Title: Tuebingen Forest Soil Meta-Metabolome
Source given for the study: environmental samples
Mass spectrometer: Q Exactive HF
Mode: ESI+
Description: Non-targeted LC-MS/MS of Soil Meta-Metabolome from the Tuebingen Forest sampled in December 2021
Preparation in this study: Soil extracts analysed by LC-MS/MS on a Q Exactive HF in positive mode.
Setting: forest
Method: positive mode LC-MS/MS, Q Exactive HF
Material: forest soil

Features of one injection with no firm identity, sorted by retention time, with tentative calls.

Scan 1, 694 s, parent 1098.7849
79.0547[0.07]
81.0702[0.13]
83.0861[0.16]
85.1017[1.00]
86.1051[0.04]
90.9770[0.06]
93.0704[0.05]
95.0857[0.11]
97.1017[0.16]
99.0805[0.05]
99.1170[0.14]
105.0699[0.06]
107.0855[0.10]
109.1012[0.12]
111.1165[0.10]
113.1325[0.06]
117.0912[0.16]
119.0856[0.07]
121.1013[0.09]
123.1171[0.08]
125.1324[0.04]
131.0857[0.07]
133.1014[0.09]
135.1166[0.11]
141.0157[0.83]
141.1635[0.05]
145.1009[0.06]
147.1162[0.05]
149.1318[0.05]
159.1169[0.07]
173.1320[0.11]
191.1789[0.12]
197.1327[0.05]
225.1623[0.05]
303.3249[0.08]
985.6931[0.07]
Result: By mass alone: 159.1169 C12H15+, 131.0857 C10H11+, 123.1171 C9H15+, 119.0856 C9H11+, 117.0912 C6H13O2+, 113.1325 C8H17+, 109.1012 C8H13+, 107.0855 C8H11+, 105.0699 C8H9+, 99.1170 C7H15+, 97.1017 C7H13+, 95.0857 C7H11+, 85.1017 C6H13+, 83.0861 C6H11+, 81.0702 C6H9+, 79.0547 C6H7+.

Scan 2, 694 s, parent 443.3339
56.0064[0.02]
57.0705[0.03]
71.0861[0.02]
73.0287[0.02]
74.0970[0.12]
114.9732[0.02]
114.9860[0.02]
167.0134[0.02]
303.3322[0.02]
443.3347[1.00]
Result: Composition C23H48NaO6+; not identified further. Another ion of the same compound would help confirm this.

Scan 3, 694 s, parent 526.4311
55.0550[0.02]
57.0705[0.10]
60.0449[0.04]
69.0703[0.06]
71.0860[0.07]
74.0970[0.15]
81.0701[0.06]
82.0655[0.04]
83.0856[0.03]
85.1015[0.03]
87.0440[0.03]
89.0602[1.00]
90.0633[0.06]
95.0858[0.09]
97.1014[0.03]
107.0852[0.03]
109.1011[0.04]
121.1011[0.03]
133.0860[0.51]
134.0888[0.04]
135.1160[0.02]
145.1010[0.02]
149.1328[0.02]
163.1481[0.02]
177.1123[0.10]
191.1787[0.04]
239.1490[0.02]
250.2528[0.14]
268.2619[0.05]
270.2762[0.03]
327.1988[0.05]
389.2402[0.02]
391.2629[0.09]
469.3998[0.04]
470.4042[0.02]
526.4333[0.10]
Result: Tentative composition C27H60NO8+. Likely class: Organooxygen compounds. (p = 0.62).
Annotated peaks: 57.0705 C4H9+ | 69.0703 C5H9+ | 71.0860 C5H11+ | 81.0701 C6H9+ | 95.0858 C7H11+ | 250.2528 C17H32N+ | 526.4333 C27H60NO8+ precursor
Ranked candidates for C27H56O8 [M+NH4]+: CCCCCCCCCCCCCOCCOCCOCCOCCOCCOCCOCCO, p=0.24 | CC(C)CCCCCCCCCCOCCOCCOCCOCCOCCOCCOCCO, p=0.03 | CCCCCCCCCCCC(C)OCCOCCOCCOCCOCCOCCOCCO (in silico), p=0.03 | not listed, p=0.70

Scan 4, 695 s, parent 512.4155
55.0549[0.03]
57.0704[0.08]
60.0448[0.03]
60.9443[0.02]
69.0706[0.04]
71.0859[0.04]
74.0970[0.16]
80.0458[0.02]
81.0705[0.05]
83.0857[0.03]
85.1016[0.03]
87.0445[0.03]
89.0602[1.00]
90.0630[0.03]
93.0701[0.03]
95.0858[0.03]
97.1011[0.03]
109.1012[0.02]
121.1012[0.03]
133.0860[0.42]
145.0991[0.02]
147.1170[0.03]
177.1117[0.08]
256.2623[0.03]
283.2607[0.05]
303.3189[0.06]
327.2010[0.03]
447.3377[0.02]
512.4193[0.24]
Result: Tentatively Dodecylheptaglycol, CCCCCCCCCCCCOCCOCCOCCOCCOCCOCCOCCO or a related isomer (C26H54O8, [M+NH4]+). Likely class: Organooxygen compounds. (p = 0.56).
Annotated peaks: 57.0704 C4H9+ | 71.0859 C5H11+ | 81.0705 C6H9+ | 89.0602 C4H9O2+ | 177.1117 C8H17O4+ | 512.4193 C26H58NO8+ precursor
Ranked candidates for C26H54O8 [M+NH4]+: Dodecylheptaglycol, CCCCCCCCCCCCOCCOCCOCCOCCOCCOCCOCCO, p=0.56 | not listed, p=0.44

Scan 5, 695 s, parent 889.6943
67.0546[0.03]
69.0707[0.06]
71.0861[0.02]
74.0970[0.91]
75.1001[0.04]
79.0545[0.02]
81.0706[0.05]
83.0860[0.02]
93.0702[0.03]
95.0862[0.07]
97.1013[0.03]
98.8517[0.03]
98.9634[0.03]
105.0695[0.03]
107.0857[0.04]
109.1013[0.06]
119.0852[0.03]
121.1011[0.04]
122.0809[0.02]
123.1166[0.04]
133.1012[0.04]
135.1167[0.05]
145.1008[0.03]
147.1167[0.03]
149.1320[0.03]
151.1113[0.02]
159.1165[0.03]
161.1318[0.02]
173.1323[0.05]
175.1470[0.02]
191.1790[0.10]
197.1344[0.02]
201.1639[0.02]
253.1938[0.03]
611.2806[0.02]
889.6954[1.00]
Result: By mass alone: 173.1323 C13H17+, 135.1167 C10H15+, 109.1013 C8H13+, 95.0862 C7H11+, 74.0970 C4H12N+.

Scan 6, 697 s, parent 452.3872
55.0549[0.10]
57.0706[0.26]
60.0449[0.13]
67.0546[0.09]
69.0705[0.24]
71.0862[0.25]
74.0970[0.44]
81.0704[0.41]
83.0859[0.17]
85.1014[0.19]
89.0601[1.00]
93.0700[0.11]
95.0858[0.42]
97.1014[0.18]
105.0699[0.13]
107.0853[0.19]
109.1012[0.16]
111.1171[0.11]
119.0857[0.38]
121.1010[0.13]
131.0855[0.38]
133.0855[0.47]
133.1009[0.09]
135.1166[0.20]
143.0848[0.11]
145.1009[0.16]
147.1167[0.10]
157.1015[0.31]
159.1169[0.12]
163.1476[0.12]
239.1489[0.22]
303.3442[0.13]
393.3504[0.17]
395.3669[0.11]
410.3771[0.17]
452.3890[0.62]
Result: Tentative composition C31H50NO+. Another ion of the same compound would help confirm this. (p = 0.66).
Annotated peaks: 55.0549 C4H7+ | 57.0706 C4H9+ | 60.0449 C2H6NO+ | 67.0546 C5H7+ | 69.0705 C5H9+ | 71.0862 C5H11+ | 74.0970 C4H12N+ | 81.0704 C6H9+ | 83.0859 C6H11+ | 85.1014 C6H13+ | 93.0700 C7H9+ | 95.0858 C7H11+ | 97.1014 C7H13+ | 105.0699 C8H9+ | 107.0853 C8H11+ | 109.1012 C8H13+ | 111.1171 C8H15+ | 119.0857 C9H11+ | 131.0855 C10H11+ | 135.1166 C10H15+ | 145.1009 C11H13+ | 147.1167 C11H15+ | 157.1015 C12H13+ | 159.1169 C12H15+ | 163.1476 C12H19+ | 395.3669 C29H47+ (loss of C2H3NO) | 452.3890 C31H50NO+ precursor

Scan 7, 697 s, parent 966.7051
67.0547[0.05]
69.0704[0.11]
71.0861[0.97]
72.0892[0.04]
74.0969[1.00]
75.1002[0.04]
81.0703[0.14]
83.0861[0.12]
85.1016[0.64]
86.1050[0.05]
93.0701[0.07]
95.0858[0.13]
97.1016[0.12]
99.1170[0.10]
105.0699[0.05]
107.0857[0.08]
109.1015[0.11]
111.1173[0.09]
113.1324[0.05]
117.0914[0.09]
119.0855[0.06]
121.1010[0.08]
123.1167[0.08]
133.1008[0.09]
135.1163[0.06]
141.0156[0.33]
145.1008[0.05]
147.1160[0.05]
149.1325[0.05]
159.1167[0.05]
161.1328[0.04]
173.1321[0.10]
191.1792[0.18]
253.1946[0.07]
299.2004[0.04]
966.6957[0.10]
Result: By mass alone: 159.1167 C12H15+, 123.1167 C9H15+, 119.0855 C9H11+, 117.0914 C6H13O2+, 113.1324 C8H17+, 111.1173 C8H15+, 109.1015 C8H13+, 107.0857 C8H11+, 99.1170 C7H15+, 97.1016 C7H13+, 95.0858 C7H11+, 93.0701 C7H9+, 85.1016 C6H13+, 83.0861 C6H11+, 81.0703 C6H9+, 74.0969 C4H12N+, 71.0861 C5H11+, 69.0704 C5H9+.

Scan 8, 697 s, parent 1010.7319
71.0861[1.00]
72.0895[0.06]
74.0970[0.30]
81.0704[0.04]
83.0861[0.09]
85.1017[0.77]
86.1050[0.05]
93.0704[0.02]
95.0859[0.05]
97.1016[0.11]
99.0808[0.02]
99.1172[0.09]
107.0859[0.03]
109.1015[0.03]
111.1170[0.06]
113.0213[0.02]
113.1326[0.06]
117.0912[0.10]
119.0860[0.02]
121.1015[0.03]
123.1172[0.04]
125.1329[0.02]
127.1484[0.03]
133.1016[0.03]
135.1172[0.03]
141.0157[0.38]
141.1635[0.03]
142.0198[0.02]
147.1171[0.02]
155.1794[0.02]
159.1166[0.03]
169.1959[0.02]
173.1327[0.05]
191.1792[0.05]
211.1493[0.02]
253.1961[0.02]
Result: By mass alone: 117.0912 C6H13O2+, 113.1326 C8H17+, 111.1170 C8H15+, 99.1172 C7H15+, 97.1016 C7H13+, 95.0859 C7H11+, 85.1017 C6H13+, 83.0861 C6H11+, 74.0970 C4H12N+, 71.0861 C5H11+.

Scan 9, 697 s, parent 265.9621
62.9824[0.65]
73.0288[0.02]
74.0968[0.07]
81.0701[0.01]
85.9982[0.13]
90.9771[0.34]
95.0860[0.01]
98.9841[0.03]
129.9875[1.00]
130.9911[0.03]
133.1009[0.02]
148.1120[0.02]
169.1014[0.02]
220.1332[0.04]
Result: Reads as inorganic or metal-containing ion. (p = 0.80)

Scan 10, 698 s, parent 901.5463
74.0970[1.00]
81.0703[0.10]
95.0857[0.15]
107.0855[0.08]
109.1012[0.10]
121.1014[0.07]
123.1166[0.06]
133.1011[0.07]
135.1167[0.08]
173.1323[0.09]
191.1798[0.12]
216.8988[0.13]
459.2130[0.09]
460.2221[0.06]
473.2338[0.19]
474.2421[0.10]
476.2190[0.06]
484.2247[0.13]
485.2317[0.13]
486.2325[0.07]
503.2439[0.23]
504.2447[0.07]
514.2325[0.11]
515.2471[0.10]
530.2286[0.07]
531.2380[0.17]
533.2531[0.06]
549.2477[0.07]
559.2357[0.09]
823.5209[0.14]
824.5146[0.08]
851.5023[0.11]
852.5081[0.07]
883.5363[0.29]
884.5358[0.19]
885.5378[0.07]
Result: By mass alone: 173.1323 C13H17+, 135.1167 C10H15+, 123.1166 C9H15+, 109.1012 C8H13+, 107.0855 C8H11+, 95.0857 C7H11+, 81.0703 C6H9+, 74.0970 C4H12N+.

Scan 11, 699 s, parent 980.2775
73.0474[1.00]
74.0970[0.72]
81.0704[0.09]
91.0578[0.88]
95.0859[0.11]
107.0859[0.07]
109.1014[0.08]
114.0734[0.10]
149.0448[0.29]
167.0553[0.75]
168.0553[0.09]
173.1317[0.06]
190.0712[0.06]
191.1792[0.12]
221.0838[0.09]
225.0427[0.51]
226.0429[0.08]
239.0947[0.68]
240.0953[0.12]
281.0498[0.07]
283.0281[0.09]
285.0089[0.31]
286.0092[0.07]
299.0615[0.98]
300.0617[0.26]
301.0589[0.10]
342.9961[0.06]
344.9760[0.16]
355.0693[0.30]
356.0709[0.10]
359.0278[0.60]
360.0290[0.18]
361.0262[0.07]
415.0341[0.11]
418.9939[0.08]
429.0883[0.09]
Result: Reads as siloxane background ion. (p = 0.95)

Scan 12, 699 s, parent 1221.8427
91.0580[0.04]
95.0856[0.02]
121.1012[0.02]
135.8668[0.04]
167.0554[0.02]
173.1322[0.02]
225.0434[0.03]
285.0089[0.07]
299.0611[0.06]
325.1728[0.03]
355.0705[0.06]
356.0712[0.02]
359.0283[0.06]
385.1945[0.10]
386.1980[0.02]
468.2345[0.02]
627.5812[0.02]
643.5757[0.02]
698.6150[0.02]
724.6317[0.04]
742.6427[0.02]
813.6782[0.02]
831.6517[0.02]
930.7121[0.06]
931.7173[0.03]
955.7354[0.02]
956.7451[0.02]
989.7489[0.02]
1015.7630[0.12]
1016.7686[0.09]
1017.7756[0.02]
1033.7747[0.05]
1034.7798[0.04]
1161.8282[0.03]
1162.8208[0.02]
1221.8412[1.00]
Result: By mass alone: 95.0856 C7H11+.

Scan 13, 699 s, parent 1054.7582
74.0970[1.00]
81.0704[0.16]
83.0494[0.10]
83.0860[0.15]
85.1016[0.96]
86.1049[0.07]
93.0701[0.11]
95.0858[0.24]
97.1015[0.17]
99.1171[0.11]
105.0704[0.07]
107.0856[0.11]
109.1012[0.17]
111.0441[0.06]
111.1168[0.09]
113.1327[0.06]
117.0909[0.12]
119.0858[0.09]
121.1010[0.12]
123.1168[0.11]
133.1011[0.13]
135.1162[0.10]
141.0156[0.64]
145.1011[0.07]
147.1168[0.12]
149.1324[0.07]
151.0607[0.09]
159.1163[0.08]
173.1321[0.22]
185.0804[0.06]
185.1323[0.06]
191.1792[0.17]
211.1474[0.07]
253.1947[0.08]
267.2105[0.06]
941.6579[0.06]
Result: By mass alone: 151.0607 C5H11O5+, 149.1324 C11H17+, 147.1168 C11H15+, 145.1011 C11H13+, 123.1168 C9H15+, 119.0858 C9H11+, 117.0909 C6H13O2+, 113.1327 C8H17+, 111.1168 C8H15+, 111.0441 C6H7O2+, 109.1012 C8H13+, 107.0856 C8H11+, 105.0704 C8H9+, 99.1171 C7H15+, 97.1015 C7H13+, 95.0858 C7H11+, 93.0701 C7H9+, 85.1016 C6H13+, 83.0860 C6H11+, 83.0494 C5H7O+, 81.0704 C6H9+, 74.0970 C4H12N+.

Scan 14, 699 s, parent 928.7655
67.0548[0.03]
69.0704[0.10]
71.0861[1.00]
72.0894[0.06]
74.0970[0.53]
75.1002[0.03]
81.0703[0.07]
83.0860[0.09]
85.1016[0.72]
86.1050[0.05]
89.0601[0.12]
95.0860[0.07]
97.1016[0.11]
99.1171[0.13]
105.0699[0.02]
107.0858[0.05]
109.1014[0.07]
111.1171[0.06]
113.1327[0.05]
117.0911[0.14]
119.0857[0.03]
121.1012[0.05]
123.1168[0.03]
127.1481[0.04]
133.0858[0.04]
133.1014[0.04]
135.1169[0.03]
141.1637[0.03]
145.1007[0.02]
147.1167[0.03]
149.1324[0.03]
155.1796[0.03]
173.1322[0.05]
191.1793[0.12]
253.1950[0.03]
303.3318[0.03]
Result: By mass alone: 117.0911 C6H13O2+, 113.1327 C8H17+, 111.1171 C8H15+, 109.1014 C8H13+, 99.1171 C7H15+, 97.1016 C7H13+, 95.0860 C7H11+, 89.0601 C4H9O2+, 85.1016 C6H13+, 83.0860 C6H11+, 81.0703 C6H9+, 74.0970 C4H12N+, 71.0861 C5H11+, 69.0704 C5H9+.

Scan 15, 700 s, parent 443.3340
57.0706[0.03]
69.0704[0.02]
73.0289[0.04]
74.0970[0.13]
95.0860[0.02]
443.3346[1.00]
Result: Composition C23H48NaO6+; not identified further. Another ion of the same compound would help confirm this.

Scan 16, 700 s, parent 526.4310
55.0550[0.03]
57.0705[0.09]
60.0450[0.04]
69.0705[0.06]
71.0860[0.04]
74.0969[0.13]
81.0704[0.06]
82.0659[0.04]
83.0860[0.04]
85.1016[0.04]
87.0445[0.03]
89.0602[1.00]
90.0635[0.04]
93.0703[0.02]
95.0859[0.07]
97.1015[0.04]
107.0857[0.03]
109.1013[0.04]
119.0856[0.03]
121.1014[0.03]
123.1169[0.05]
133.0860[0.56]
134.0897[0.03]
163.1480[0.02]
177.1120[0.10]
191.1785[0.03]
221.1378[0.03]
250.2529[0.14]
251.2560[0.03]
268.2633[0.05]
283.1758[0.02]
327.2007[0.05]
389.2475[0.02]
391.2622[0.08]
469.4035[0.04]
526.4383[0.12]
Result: Tentative composition C27H60NO8+. (p = 0.62).
Annotated peaks: 57.0705 C4H9+ | 69.0705 C5H9+ | 71.0860 C5H11+ | 81.0704 C6H9+ | 83.0860 C6H11+ | 95.0859 C7H11+ | 109.1013 C8H13+ | 123.1169 C9H15+ | 250.2529 C17H32N+ | 268.2633 C17H34NO+ | 526.4383 C27H60NO8+ precursor
Ranked candidates for C27H56O8 [M+NH4]+: CCCCCCCCCCCCCOCCOCCOCCOCCOCCOCCOCCO, p=0.24 | CC(C)CCCCCCCCCCOCCOCCOCCOCCOCCOCCOCCO, p=0.03 | CCCCCCCCCCCC(C)OCCOCCOCCOCCOCCOCCOCCO (in silico), p=0.03 | not listed, p=0.70
